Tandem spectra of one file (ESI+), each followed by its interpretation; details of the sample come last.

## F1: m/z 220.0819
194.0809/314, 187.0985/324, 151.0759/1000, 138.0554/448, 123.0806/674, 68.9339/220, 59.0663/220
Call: Ion formula C8H14NO6+; adduct and structure open. A better scan would help confirm this. Much of the strong signal is not assigned to this ion. Retention 6.8 min. Collision energy 35.

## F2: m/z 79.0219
79.0220/1000 C2H7OS+ (precursor), 63.9986/489, 62.9908/15, 62.0193/39, 61.0116/143 C2H5S+
Call: Likely Dimethyl sulfoxide, C[S+](C)[O-] or a close isomer (C2H6OS, [M+H]+). Retention 7.6 min. Collision energy 35.
Candidates for C2H6OS [M+H]+, with the chance of each: Dimethyl sulfoxide, C[S+](C)[O-]: 0.45 | other: 0.55

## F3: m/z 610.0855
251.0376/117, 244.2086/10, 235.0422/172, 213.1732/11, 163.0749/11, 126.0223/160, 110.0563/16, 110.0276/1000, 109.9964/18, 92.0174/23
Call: Ranked ion formulas (unconfirmed): C17H30N3O15P2S+, score 0.30. Retention 7.6 min. Collision energy 35.

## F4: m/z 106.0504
106.0506/88 C3H8NO3+ (precursor), 88.0764/19, 88.0401/255 C3H6NO2+, 70.0296/19, 60.0453/1000 C2H6NO+
Call: Likely SERINE, NC(CO)C(=O)O (C3H7NO3, [M+H]+). Class: Carboxylic acids and derivatives. Retention 8.2 min. Collision energy 35.
Candidates for C3H7NO3 [M+H]+, with the chance of each: SERINE, NC(CO)C(=O)O: 0.82 | other: 0.18

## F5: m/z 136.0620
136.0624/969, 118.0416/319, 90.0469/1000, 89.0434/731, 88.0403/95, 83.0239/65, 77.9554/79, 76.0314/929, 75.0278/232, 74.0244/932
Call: Tentative composition C5H6N5+. Much of the strong signal is not assigned to this ion. The spectrum may be mixed. Retention 8.2 min. Collision energy 35.

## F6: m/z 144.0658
144.0659/582 C6H10NO3+ (precursor), 98.0607/1000 C5H8NO+, 98.0377/20, 93.8889/20, 70.0660/36, 53.9121/14
Call: Ion formula C6H10NO3+; adduct and structure open. Class: Carboxylic acids and derivatives. Retention 8.4 min. Collision energy 35.
Candidates, with the chance of each: Aminoadipate, NC(CCCC(=O)O)C(=O)O as [M+H-H2O]+: 0.30 | O=C1CCCC(C(=O)O)N1 as [M+H]+: 0.04 | hydroxyallysine, NC(CCC(O)C=O)C(=O)O as [M+H-H2O]+: 0.03 | other: 0.63

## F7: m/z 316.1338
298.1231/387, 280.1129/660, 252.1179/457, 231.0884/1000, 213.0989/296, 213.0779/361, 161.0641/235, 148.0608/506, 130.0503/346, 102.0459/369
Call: Neutral losses: H2O to 298.1231, 2 H2O to 280.1129, CH2O2 + H2O to 252.1179. Small ions: 130.0503 C5H8NO3+. Retention 8.6 min. Collision energy 35.

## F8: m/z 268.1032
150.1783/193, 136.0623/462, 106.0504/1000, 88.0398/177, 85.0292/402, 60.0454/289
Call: Neutral losses: C5H8O4 to 136.0623, C6H10O5 to 106.0504, C6H12O6 to 88.0398. Small ions: 106.0504 C3H8NO3+, 88.0398 C3H6NO2+, 85.0292 C4H5O2+, 60.0454 C2H6NO+. Retention 8.8 min. Collision energy 35.

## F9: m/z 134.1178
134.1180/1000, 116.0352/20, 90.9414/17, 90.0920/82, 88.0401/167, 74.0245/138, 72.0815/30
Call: Tentative composition C6H16NO2+. Retention 9.9 min. Collision energy 35.

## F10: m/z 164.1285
164.1285/1000 C7H18NO3+ (precursor), 128.9095/8, 120.9667/12, 120.1024/124 C5H14NO2+, 118.0355/30, 102.0920/70 C5H12NO+, 100.0251/21, 88.0759/13 C4H10NO+, 58.0660/22 C3H8N+
Call: Tentatively tris(2-hydroxyethyl)-methylazanium, C[N+](CCO)(CCO)CCO or a related isomer (C7H18NO3, [M]+). Class: Organonitrogen compounds. Retention 10.3 min. Collision energy 35.
Candidates for C7H18NO3 [M]+, with the chance of each: tris(2-hydroxyethyl)-methylazanium, C[N+](CCO)(CCO)CCO: 0.42 | other: 0.58

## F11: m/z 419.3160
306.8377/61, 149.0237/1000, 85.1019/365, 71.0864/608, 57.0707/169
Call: Ranked ion formulas (unconfirmed): C26H43O4+, score 0.89. Under C26H43O4+: fragments: 149.0237 C8H5O3+, 85.1019 C6H13+, 71.0864 C5H11+, 57.0707 C4H9+. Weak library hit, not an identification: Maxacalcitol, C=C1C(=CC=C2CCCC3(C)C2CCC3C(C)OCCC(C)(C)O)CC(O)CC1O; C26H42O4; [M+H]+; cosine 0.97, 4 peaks. Retention 10.4 min. Collision energy 35.

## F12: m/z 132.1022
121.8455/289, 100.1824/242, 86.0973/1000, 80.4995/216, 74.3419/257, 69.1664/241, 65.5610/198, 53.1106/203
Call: Ion formula C6H14NO2+; adduct and structure open. A better scan would help confirm this. Much of the strong signal is not assigned to this ion. Retention 12.7 min. Collision energy 35.

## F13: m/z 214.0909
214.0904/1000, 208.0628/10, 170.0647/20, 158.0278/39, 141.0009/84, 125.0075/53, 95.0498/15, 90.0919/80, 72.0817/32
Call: Tentative composition C7H18NO4S+. The selected precursor is its M+2 isotope peak. Retention 14.6 min. Collision energy 35.

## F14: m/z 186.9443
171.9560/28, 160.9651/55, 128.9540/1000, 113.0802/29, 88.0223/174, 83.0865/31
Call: Likely inorganic or metal-containing ion. The spectrum may be mixed. Retention 15.0 min. Collision energy 35.

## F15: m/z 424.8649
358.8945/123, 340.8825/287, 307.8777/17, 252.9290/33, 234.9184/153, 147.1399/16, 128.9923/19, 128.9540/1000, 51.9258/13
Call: Likely inorganic or metal-containing ion. Retention 15.7 min. Collision energy 35.

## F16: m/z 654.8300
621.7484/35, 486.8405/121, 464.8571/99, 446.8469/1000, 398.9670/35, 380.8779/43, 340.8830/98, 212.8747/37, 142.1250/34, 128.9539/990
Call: Likely inorganic or metal-containing ion. Retention 15.7 min. Collision energy 35.

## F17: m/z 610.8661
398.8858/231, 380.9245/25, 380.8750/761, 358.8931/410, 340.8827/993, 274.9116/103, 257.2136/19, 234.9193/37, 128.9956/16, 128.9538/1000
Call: Likely inorganic or metal-containing ion. Retention 15.7 min. Collision energy 35.

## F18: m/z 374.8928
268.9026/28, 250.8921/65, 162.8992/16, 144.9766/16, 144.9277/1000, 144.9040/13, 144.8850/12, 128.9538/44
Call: Likely inorganic or metal-containing ion. Retention 16.2 min. Collision energy 35.

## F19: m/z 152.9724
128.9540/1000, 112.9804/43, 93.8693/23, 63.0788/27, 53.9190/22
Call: Likely inorganic or metal-containing ion. Retention 16.4 min. Collision energy 35.

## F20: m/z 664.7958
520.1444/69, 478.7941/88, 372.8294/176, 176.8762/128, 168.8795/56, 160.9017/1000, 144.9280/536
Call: Likely inorganic or metal-containing ion. Retention 16.6 min. Collision energy 35.

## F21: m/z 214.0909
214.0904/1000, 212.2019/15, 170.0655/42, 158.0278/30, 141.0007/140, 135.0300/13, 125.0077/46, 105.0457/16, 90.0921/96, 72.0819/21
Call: Tentative composition C7H18NO4S+. The selected precursor is its M+2 isotope peak. Retention 17.2 min. Collision energy 35.

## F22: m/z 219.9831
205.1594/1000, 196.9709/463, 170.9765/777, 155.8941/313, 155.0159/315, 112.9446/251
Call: Likely inorganic or metal-containing ion. Retention 19.0 min. Collision energy 35.

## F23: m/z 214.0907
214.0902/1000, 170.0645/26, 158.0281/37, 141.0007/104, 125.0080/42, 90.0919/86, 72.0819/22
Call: Tentative composition C7H18NO4S+. The selected precursor is its M+2 isotope peak. Retention 20.6 min. Collision energy 35.

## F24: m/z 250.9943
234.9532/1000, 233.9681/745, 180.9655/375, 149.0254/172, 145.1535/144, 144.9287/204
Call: Likely inorganic or metal-containing ion. Retention 22.7 min. Collision energy 35.

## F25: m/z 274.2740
274.2744/1000 C16H36NO2+ (precursor), 256.2638/78 C16H34NO+, 171.1133/38, 106.0871/43 C4H12NO2+, 88.0764/65 C4H10NO+, 84.9632/18, 66.9642/21, 56.9550/17
Call: Tentatively Lauryldiethanolamine, CCCCCCCCCCCCN(CCO)CCO or a related isomer (C16H35NO2, [M+H]+). Retention 23.3 min. Collision energy 35.
Candidates, with the chance of each: Lauryldiethanolamine, CCCCCCCCCCCCN(CCO)CCO as [M+H]+: 0.60 | Palmitic acid, CCCCCCCCCCCCCCCC(=O)O as [M+NH4]+: 0.06 | other: 0.34

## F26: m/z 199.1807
199.1810/381 C11H23N2O+ (precursor), 133.0644/100, 100.0764/301 C5H10NO+, 81.0442/86 C4H5N2+, 74.0972/1000 C4H12N+, 60.9642/69, 59.0406/61, 55.9888/65
Call: Tentative composition C11H23N2O+. Retention 23.8 min. Collision energy 35.
Candidates for C11H22N2O [M+H]+, with the chance of each: 3-cyclohexyl-1,1-diethylurea, CCN(CC)C(=O)NC1CCCCC1: 0.38 | other: 0.62

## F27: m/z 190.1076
190.1103/199, 180.1651/43, 173.8006/39, 150.9825/40, 149.0239/246, 116.0711/1000 C5H10NO2+, 98.0606/332 C5H8NO+, 76.9141/37, 60.9255/35, 59.9896/39
Call: Ion formula C8H16NO4+; adduct and structure open. Class: Carboxylic acids and derivatives. A better scan would help confirm this. Retention 27.6 min. Collision energy 35.

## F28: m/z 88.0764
88.0764/1000 C4H10NO+ (precursor), 82.9413/26, 82.3831/24, 70.0660/224 C4H8N+, 64.8377/25, 59.4237/21, 54.8094/26
Call: Tentative composition C4H10NO+. May be an in-source fragment. Retention 27.8 min. Collision energy 35.

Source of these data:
Organism: Mus musculus
Instrument: Thermo Q Exactive Orbitrap
Sample metadata: time: embryonic day 10; material: fetal heart; health: diabetic pregnancy (hyperglycemic); genotype: Akita diabetic dam; treatment: 13C-glucose infusion of dam for 3 hours; chromatography: HILIC; SeQuant ZIC-HILIC (150 x 2.1mm,5um)
Title: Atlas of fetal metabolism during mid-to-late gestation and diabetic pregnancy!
